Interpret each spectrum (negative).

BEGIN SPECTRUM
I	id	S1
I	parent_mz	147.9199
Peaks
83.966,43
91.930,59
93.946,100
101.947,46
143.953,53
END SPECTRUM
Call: Reads as inorganic or metal-containing ion. RT = 23.0 min Collision energy 21.5.

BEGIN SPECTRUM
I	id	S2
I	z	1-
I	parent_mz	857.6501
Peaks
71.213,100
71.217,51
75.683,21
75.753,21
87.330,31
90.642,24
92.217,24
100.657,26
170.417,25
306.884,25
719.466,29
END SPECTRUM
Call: Best ion formula, uncertain: C52H89O9-. This scan alone may not settle the call. Much of the strong signal is not assigned to this ion. RT = 23.0 min Collision energy 21.5.

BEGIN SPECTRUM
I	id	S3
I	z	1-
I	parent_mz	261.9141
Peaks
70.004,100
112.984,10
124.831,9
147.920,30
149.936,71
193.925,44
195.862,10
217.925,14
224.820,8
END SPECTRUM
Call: Reads as inorganic or metal-containing ion. RT = 23.0 min Collision energy 21.5.

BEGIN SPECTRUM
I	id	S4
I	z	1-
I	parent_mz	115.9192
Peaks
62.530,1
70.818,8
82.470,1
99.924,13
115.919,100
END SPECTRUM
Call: Reads as inorganic or metal-containing ion. This scan alone may not settle the call. RT = 23.1 min Collision energy 21.5.

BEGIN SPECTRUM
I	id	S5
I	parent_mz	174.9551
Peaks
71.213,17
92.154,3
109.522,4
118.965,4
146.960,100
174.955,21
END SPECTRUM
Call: Probably not a sample metabolite as such: calcium adduct ion, CaC3H3O6-. RT = 23.1 min Collision energy 21.5.

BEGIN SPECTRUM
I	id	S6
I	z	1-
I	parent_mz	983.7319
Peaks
85.991,3
255.233,44 (C16H31O2-)
279.233,38 (C18H31O2-)
391.227,7 (C26H31O3-)
405.970,3
470.342,4
913.222,3
921.052,3
983.733,100 (C56H104O11P- (precursor))
END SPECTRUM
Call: Likely formula C56H105O11P ([M-H]-, ion C56H104O11P-). Likely class: Glycerophospholipids. RT = 23.2 min Collision energy 21.5.
Candidates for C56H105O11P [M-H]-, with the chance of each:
0.11 CCCCCC=CCC=CCCCCCCCC(=O)OC(COC(=O)CCCCCCCCCCCCCCC)COP(=O)(O)OCC(CO)OC(=O)CCCCCCCCCCCCCCC
0.09 CCCCCC=CCC=CCCCCCCCC(=O)OCC(COP(=O)(O)OCC(CO)OC(=O)CCCCCCCCCCCCCCC)OC(=O)CCCCCCCCCCCCCCC
0.07 CCCCCC=CCC=CCCCCCCCC(=O)OC(COC(=O)CCCCCCCCCCCCCCC)COP(=O)(O)OCC(O)COC(=O)CCCCCCCCCCCCCCC (in silico)
0.03 CCCCCC=CCC=CCCCCCCCC(=O)OC(COC(=O)CCCCCCCCCCCCC)COP(=O)(O)OCC(CO)OC(=O)CCCCCCCCCCCCCCCCC
0.70 something else

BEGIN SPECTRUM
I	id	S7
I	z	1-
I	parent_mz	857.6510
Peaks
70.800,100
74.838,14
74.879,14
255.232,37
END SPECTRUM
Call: Best ion formula, uncertain: C52H89O9-. This scan alone may not settle the call. Much of the strong signal is not assigned to this ion. RT = 23.2 min Collision energy 21.5.

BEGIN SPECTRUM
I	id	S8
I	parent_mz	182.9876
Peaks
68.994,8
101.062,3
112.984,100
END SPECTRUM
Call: Reads as inorganic or metal-containing ion. This scan alone may not settle the call. RT = 23.3 min Collision energy 21.5.

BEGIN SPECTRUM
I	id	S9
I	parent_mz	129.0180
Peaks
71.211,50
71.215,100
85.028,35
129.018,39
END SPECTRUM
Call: Reads as inorganic or metal-containing ion. This scan alone may not settle the call. The spectrum may be mixed. RT = 23.3 min Collision energy 21.5.

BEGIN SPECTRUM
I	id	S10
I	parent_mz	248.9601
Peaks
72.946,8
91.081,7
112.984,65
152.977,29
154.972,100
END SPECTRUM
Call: Reads as inorganic or metal-containing ion. RT = 23.3 min Collision energy 21.5.

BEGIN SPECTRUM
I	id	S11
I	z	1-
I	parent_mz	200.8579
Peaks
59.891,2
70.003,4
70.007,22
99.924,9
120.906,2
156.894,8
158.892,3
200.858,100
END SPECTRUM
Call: Reads as inorganic or metal-containing ion. This scan alone may not settle the call. RT = 23.3 min Collision energy 21.5.

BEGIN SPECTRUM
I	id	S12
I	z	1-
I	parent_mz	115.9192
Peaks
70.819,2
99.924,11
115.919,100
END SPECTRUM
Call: Reads as inorganic or metal-containing ion. This scan alone may not settle the call. RT = 23.3 min Collision energy 21.5.

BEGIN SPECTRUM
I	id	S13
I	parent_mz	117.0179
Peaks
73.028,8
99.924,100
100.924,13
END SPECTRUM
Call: Reads as inorganic or metal-containing ion. The spectrum may be mixed. RT = 23.3 min Collision energy 21.5.

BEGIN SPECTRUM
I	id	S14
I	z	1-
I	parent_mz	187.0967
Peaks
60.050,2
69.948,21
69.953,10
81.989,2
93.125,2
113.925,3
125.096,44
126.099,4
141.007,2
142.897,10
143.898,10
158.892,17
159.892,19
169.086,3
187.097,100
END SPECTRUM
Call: Reads as inorganic or metal-containing ion. This scan alone may not settle the call. RT = 23.3 min Collision energy 21.5.

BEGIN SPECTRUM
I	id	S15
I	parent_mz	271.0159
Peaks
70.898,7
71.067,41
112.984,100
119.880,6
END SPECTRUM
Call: Reads as inorganic or metal-containing ion. RT = 23.3 min Collision energy 21.5.

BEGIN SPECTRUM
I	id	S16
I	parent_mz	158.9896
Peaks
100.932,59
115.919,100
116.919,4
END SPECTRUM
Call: Reads as inorganic or metal-containing ion. The spectrum may be mixed. RT = 23.3 min Collision energy 21.5.

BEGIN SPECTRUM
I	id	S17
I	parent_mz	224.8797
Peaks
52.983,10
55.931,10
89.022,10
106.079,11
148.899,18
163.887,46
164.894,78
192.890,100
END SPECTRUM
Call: Reads as inorganic or metal-containing ion. RT = 23.3 min Collision energy 21.5.

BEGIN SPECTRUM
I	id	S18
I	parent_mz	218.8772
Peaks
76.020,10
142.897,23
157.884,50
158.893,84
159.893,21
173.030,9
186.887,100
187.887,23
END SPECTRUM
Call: Reads as inorganic or metal-containing ion. RT = 23.3 min Collision energy 21.5.

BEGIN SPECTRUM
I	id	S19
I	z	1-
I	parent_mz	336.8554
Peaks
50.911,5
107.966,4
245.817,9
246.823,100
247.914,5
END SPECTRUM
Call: Reads as inorganic or metal-containing ion. RT = 23.3 min Collision energy 21.5.

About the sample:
Sample origin: Solanum lycopersicum
Acquired on: Thermo Q Exactive Plus Orbitrap
Study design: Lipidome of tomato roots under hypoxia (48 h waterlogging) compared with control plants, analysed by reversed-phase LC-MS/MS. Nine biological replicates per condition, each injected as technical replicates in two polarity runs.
This injection: treatment: control (no waterlogging); strain: Moneymaker; material: roots; method: C30 reversed phase, negative mode; extract: isopropanol/chloroform/methanol lipid extraction
Dataset: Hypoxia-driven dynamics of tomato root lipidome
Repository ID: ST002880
